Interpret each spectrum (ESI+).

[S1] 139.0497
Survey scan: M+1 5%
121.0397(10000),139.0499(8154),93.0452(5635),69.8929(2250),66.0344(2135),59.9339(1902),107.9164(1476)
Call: [M+H]+ of C6H6N2O2; best candidate, uncertain: Urocanic acid, O=C(O)C=Cc1cnc[nH]1. Estimated probability 0.54. Observed at 8.7 min.
Annotated peaks: m/z 66.0344 C4H4N+ | m/z 93.0452 C5H5N2+ | m/z 121.0397 C6H5N2O+ | m/z 139.0499 C6H7N2O2+ (precursor)
Possible structures for C6H6N2O2 [M+H]+ (probability): 0.54 Urocanic acid, O=C(O)C=Cc1cnc[nH]1 | 0.09 2-aminonicotinic acid, Nc1ncccc1C(=O)O | 0.37 not listed

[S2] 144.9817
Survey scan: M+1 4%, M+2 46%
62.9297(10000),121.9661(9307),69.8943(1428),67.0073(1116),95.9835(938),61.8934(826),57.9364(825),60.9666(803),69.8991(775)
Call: Reads as inorganic or metal-containing ion. Estimated probability 0.80. Observed at 4.0 min.

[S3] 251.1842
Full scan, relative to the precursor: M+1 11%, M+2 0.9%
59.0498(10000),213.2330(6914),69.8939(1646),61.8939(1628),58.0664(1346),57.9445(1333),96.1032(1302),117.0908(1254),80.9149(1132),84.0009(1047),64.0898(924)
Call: [M+H]+ of C12H26O5; best candidate, uncertain: Tetrapropylene glycol, CC(O)COC(C)COC(C)COC(C)CO. Much of the strong signal is not assigned to this ion. Observed at 3.3 min.

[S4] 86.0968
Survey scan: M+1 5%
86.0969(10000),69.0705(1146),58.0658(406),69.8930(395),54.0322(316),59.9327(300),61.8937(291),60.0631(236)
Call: Ion formula probably C5H12N+. Estimated probability 0.77. Observed at 19.6 min.
Annotated peaks: m/z 58.0658 C3H8N+ | m/z 69.0705 C5H9+ | m/z 86.0969 C5H12N+ (precursor)
Possible structures for C5H11N [M+H]+ (probability): 0.12 Piperidine, C1CCNCC1 | 0.06 3-methylbut-3-en-2-amine, C=C(C)C(C)N | 0.05 3-methylbut-1-en-1-amine, CC(C)C=CN | 0.04 3-methylbutan-2-imine, CC(=N)C(C)C | 0.03 Cyclopentylamine, NC1CCCC1 | 0.70 not listed

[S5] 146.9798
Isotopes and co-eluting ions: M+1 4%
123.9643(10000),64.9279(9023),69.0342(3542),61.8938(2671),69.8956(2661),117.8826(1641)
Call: Reads as inorganic or metal-containing ion. Estimated probability 0.65. Observed at 4.1 min.

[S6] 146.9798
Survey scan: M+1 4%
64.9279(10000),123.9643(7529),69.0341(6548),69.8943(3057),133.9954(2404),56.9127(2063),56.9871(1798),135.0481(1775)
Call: Reads as inorganic or metal-containing ion. Estimated probability 0.65. Observed at 11.8 min.

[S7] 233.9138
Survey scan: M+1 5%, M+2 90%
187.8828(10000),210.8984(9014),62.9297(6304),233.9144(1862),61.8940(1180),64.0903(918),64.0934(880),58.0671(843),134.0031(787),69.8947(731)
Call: Reads as inorganic or metal-containing ion. Estimated probability 0.80. Observed at 0.2 min.

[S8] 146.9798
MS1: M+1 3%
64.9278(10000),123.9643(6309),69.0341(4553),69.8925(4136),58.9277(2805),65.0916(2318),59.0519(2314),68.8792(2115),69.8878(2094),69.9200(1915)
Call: Reads as inorganic or metal-containing ion. Estimated probability 0.65. Observed at 14.3 min.

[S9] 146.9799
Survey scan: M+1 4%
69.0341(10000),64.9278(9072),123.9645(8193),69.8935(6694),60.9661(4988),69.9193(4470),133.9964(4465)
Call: Reads as inorganic or metal-containing ion. Estimated probability 0.65. Observed at 26.1 min.

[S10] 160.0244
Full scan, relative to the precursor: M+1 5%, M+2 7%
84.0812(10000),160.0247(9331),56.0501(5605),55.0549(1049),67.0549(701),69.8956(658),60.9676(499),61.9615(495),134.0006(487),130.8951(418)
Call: Formula candidates: C6H10NS2+, score 0.90. Assuming C6H10NS2+: fragment formulas: 84.0812 C5H10N+, 67.0549 C5H7+, 56.0501 C3H6N+, 55.0549 C4H7+. Observed at 2.9 min.

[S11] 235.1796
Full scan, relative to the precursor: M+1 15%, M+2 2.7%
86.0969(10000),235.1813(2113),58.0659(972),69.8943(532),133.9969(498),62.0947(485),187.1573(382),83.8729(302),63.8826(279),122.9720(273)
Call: Ion C14H23N2O+, likely [M+H]+ of C14H22N2O; structure open. A better scan would help confirm this. Estimated probability 0.92. Observed at 3.0 min.
Annotated peaks: m/z 58.0659 C3H8N+ | m/z 86.0969 C5H12N+ | m/z 235.1813 C14H23N2O+ (precursor)

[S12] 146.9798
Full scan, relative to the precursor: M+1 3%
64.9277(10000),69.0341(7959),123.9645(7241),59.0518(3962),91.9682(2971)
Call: Reads as inorganic or metal-containing ion. Estimated probability 0.65. Observed at 24.6 min.

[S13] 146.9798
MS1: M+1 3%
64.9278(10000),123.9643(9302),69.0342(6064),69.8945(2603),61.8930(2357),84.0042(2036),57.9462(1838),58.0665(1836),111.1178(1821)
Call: Reads as inorganic or metal-containing ion. Estimated probability 0.65. Observed at 6.6 min.

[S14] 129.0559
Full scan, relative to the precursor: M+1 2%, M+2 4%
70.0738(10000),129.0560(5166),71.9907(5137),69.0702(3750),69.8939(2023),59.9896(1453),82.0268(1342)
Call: The ion is C6H10NS+. What was isolated is the M+1 isotope of that ion. Observed at 2.9 min.

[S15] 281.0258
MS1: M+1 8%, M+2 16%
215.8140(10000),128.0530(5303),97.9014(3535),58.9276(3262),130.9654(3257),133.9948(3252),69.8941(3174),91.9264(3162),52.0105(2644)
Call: Reads as inorganic or metal-containing ion. Estimated probability 0.65. Observed at 3.0 min.

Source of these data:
MS platform: Thermo Q Exactive Orbitrap
Sample metadata: run type: blank
Project: Exogenous L-serine supply protects against retinopathy of prematurity in a murine model
